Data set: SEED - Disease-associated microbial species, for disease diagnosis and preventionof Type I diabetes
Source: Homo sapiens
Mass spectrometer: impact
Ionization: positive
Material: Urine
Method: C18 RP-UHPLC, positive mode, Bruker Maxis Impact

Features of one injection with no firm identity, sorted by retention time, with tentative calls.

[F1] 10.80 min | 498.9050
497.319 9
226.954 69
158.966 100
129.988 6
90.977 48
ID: Likely salt cluster ion: C7H3O10F6Na6+.

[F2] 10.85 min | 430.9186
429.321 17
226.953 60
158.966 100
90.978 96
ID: Likely salt cluster ion: C6H6O12Na7+.

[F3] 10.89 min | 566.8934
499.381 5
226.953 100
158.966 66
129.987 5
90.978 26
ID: Likely inorganic or metal-containing ion.

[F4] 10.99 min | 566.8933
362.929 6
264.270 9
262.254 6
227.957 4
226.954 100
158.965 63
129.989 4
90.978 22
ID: Likely inorganic or metal-containing ion.

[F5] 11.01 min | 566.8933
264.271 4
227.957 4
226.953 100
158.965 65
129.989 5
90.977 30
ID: Likely inorganic or metal-containing ion.

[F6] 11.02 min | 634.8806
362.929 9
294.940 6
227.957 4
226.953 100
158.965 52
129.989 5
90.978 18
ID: Likely inorganic or metal-containing ion.

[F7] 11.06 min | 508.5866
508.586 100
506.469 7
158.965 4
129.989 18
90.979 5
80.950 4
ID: Likely inorganic or metal-containing ion. This scan alone may not settle the call.

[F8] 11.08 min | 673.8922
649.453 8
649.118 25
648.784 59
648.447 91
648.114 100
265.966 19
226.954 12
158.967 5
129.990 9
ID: Likely inorganic or metal-containing ion. This scan alone may not settle the call.

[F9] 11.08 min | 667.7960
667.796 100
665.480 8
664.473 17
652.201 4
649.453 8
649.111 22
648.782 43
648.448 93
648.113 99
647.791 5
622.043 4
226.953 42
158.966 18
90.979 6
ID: Likely inorganic or metal-containing ion. This scan alone may not settle the call.

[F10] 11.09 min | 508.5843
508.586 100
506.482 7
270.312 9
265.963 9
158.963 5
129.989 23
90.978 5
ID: Best ion formula, uncertain: C35H74N+.

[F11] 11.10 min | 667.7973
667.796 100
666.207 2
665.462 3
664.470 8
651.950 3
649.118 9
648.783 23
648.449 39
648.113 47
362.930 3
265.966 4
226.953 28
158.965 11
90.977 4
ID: Likely inorganic or metal-containing ion. This scan alone may not settle the call.

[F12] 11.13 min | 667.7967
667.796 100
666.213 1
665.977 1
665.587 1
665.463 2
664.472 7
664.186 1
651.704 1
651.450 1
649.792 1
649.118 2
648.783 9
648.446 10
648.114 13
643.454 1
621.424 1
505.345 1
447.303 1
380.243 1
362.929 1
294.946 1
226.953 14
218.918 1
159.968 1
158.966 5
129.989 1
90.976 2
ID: Likely inorganic or metal-containing ion. This scan alone may not settle the call.

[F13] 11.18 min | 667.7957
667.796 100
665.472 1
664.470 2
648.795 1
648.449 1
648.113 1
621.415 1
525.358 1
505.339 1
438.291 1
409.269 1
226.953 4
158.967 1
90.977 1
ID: Likely inorganic or metal-containing ion. This scan alone may not settle the call.

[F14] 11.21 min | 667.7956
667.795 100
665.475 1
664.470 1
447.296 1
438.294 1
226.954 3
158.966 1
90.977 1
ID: Likely inorganic or metal-containing ion. This scan alone may not settle the call.

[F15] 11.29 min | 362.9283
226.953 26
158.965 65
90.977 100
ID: Likely inorganic or metal-containing ion.
